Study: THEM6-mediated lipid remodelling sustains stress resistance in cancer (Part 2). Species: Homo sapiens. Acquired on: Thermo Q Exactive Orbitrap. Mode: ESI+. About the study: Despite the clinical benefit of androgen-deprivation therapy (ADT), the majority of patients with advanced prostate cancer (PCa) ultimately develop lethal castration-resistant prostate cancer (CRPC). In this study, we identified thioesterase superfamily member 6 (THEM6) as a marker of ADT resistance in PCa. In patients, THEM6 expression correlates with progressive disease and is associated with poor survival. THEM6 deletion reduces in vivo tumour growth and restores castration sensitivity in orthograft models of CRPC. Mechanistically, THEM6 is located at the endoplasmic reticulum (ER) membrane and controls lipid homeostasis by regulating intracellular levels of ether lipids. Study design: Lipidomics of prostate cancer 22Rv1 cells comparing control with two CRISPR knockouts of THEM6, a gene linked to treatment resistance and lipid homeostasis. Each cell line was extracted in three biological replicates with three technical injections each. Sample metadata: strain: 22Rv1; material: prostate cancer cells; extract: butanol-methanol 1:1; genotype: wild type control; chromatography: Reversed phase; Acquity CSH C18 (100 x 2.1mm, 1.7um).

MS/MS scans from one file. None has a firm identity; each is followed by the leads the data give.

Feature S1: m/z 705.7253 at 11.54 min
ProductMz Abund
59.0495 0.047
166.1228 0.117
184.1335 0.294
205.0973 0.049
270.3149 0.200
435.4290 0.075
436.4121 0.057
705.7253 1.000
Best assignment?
C46H93N2O2+; most likely C46H92N2O2 as [M+H]+. No structure assigned.
Peak formulas, by exact mass: 705.7253 C46H93N2O2+ precursor; 270.3149 C18H40N+; 184.1335 C10H18NO2+; 166.1228 C10H16NO+; 59.0495 C3H7O+
Ranked candidates for C46H92N2O2 [M+H]+: N,N'-dioctadecyldecanediamide, CCCCCCCCCCCCCCCCCCNC(=O)CCCCCCCCC(=O)NCCCCCCCCCCCCCCCCCC (0.50); something else (0.50)

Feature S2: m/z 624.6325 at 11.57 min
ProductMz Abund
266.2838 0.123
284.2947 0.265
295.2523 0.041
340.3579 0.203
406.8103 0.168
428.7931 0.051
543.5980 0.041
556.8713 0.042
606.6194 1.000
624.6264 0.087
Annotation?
Likely the lipid Cer 40:0;O2 (C40H81NO3, [M+H]+).
Peak formulas, by exact mass: 624.6264 C40H82NO3+ precursor; 606.6194 C40H80NO2+ loss of H2O; 340.3579 C22H46NO+; 284.2947 C18H38NO+; 266.2838 C18H36N+

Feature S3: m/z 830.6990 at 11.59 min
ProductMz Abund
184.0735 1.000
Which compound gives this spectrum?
C48H97NO7P+; most likely C48H96NO7P as [M+H]+. No structure assigned. Class: Glycerophospholipids.
Peak formulas, by exact mass: 184.0735 C5H15NO4P+

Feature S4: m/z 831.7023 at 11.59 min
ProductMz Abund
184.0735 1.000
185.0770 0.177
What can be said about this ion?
Likely the lipid PC O-40:1 (C48H96NO7P, [M+H]+). The selected precursor is its M+1 isotope peak.

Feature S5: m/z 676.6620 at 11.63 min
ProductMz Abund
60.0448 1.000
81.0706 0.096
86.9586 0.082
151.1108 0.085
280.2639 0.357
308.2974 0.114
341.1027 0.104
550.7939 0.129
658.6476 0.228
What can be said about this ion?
C44H86NO3+; most likely C44H85NO3 as [M+H]+. No structure assigned.
Peak formulas, by exact mass: 658.6476 C44H84NO2+ loss of H2O; 280.2639 C18H34NO+; 81.0706 C6H9+; 60.0448 C2H6NO+

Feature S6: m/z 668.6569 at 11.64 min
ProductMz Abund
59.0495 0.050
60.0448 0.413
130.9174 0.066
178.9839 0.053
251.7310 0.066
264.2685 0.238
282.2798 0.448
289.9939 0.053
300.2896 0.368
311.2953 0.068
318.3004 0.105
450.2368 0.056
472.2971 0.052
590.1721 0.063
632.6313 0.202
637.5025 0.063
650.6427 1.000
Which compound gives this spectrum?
A weak lead: Cer 42:0;O3, C42H85NO4, [M+H]+.
Peak formulas, by exact mass: 650.6427 C42H84NO3+ loss of H2O; 318.3004 C18H40NO3+; 311.2953 C20H39O2+; 300.2896 C18H38NO2+; 282.2798 C18H36NO+; 264.2685 C18H34N+; 60.0448 C2H6NO+; 59.0495 C3H7O+

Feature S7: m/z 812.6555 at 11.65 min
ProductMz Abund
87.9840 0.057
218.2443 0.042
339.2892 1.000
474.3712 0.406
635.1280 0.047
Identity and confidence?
A weak lead: PE 42:1, C47H92NO8P, [M+H-H2O]+.
Peak formulas, by exact mass: 474.3712 C26H53NO4P+; 339.2892 C21H39O3+

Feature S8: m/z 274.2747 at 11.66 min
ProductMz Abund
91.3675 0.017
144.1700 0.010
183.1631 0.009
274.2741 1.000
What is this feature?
Composition C16H36NO2+; not identified further. This scan alone may not settle the call.

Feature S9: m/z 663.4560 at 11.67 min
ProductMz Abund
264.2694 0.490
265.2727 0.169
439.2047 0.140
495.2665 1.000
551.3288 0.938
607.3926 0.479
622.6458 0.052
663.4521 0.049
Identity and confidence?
Likely Tris(2,4-di-tert-butylphenyl)phosphate, CC(C)(C)c1ccc(OP(=O)(Oc2ccc(C(C)(C)C)cc2C(C)(C)C)Oc2ccc(C(C)(C)C)cc2C(C)(C)C)c(C(C)(C)C)c1 (C42H63O4P, [M+H]+). Class: Organic phosphoric acids and derivatives.
Peak formulas, by exact mass: 663.4521 C42H64O4P+ precursor; 607.3926 C38H56O4P+ loss of C4H8; 551.3288 C34H48O4P+; 495.2665 C30H40O4P+; 439.2047 C26H32O4P+
Ranked candidates for C42H63O4P [M+H]+: Tris(2,4-di-tert-butylphenyl)phosphate, CC(C)(C)c1ccc(OP(=O)(Oc2ccc(C(C)(C)C)cc2C(C)(C)C)Oc2ccc(C(C)(C)C)cc2C(C)(C)C)c(C(C)(C)C)c1 (0.77); tris(3,5-ditert-butylphenyl) phosphate, CC(C)(C)c1cc(OP(=O)(Oc2cc(C(C)(C)C)cc(C(C)(C)C)c2)Oc2cc(C(C)(C)C)cc(C(C)(C)C)c2)cc(C(C)(C)C)c1 (0.04); something else (0.19)

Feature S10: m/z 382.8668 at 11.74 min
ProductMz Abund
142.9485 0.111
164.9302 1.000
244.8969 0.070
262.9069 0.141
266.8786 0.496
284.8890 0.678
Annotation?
Likely inorganic or metal-containing ion.

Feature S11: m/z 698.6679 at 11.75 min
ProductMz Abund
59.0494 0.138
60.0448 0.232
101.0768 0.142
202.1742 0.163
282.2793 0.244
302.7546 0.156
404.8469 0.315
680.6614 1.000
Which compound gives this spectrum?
Low-mass fragments fit 60.0448 C2H6NO+, 59.0494 C3H7O+.

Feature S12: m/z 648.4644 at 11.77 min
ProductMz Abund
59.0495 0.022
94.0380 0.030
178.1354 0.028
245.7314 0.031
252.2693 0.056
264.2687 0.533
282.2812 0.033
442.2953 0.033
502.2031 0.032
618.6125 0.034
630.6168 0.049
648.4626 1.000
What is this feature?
Ion formula probably C42H64O3P+. The selected precursor is its M+1 isotope peak.

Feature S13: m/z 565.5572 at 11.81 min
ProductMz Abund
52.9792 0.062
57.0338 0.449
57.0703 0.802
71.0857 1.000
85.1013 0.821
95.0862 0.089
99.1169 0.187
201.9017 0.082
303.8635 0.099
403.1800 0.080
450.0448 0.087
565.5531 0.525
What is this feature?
Ion formula probably C37H73O3+. Another ion of the same compound would help confirm this.
Peak formulas, by exact mass: 565.5531 C37H73O3+ precursor; 99.1169 C7H15+; 95.0862 C7H11+; 85.1013 C6H13+; 71.0857 C5H11+; 57.0703 C4H9+; 57.0338 C3H5O+

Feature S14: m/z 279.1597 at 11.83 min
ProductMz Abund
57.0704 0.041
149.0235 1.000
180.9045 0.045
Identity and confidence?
[M+H]+ of C16H22O4; best candidate, uncertain: MEHP, CCCCC(CC)COC(=O)c1ccccc1C(=O)O.
Peak formulas, by exact mass: 149.0235 C8H5O3+; 57.0704 C4H9+
Ranked candidates for C16H22O4 [M+H]+: MEHP, CCCCC(CC)COC(=O)c1ccccc1C(=O)O (0.66); Octyl hydrogen phthalate, CCCCCCCCOC(=O)c1ccccc1C(=O)O (0.04); something else (0.30)

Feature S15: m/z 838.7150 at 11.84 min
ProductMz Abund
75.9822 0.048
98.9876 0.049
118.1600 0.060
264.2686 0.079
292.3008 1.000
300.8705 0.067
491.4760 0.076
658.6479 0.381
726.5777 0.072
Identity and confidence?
Ion formula probably C50H96NO8+. Class: Sphingolipids.
Peak formulas, by exact mass: 658.6479 C44H84NO2+; 292.3008 C20H38N+; 264.2686 C18H34N+

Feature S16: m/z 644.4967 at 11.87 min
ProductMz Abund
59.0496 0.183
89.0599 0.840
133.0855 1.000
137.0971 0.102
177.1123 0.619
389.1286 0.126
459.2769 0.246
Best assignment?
C32H70NO11+; most likely C32H66O11 as [M+NH4]+. No structure assigned. Class: Organooxygen compounds.
Peak formulas, by exact mass: 177.1123 C8H17O4+; 137.0971 C9H13O+; 133.0855 C6H13O3+; 89.0599 C4H9O2+; 59.0496 C3H7O+
Ranked candidates for C32H66O11 [M+NH4]+: CCCCCCCCCCCCOCCOCCOCCOCCOCCOCCOCCOCCOCCOCCO (0.37); CC(C)CC(C)CC(CC(C)C)OCCOCCOCCOCCOCCOCCOCCOCCOCCOCCO (0.06); CCCCCCCCCCC(C)OCCOCCOCCOCCOCCOCCOCCOCCOCCOCCO (in silico) (0.04); something else (0.53)

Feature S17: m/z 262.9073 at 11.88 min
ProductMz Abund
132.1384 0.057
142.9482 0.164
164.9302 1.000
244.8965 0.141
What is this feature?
Likely inorganic or metal-containing ion.

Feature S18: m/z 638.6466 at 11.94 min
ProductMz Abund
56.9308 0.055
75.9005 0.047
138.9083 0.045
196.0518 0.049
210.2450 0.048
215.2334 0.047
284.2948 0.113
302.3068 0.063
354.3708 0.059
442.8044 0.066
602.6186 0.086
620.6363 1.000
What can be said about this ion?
Formula candidates: C41H84NO3+ 0.95. If right, neutral C41H83NO3, [M+H]+. Under C41H84NO3+: fragment formulas: 620.6363 C41H82NO2+, 302.3068 C18H40NO2+, 284.2948 C18H38NO+. Losses from the precursor: H2O to 620.6363.

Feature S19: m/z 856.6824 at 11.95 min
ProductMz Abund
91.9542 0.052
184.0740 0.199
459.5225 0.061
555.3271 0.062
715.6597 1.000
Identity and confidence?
Ion formula probably C49H95NO8P+. Class: Glycerophospholipids.
Peak formulas, by exact mass: 715.6597 C47H87O4+; 184.0740 C5H15NO4P+

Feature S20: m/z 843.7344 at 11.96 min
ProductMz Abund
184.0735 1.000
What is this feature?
Likely the lipid SM 44:1;O2 (C49H99N2O6P, [M+H]+).
Peak formulas, by exact mass: 184.0735 C5H15NO4P+

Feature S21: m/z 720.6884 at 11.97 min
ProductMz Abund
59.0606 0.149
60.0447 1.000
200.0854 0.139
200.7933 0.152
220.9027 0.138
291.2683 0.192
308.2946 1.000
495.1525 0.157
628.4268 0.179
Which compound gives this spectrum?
Formula candidates: C46H90NO4+ 0.62. Under C46H90NO4+: fragments: 308.2946 C20H38NO+, 291.2683 C20H35O+, 60.0447 C2H6NO+.

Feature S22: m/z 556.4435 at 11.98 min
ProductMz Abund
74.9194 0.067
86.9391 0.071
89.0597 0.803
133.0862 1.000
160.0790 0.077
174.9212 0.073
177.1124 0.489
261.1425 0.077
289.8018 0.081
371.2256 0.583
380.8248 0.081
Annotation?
Ion formula probably C28H62NO9+. This spectrum alone may not be enough to confirm it.
Peak formulas, by exact mass: 177.1124 C8H17O4+; 133.0862 C6H13O3+; 89.0597 C4H9O2+
Ranked candidates for C28H58O9 [M+NH4]+: Octaethylene glycol monododecyl ether, CCCCCCCCCCCCOCCOCCOCCOCCOCCOCCOCCOCCO (0.45); something else (0.55)
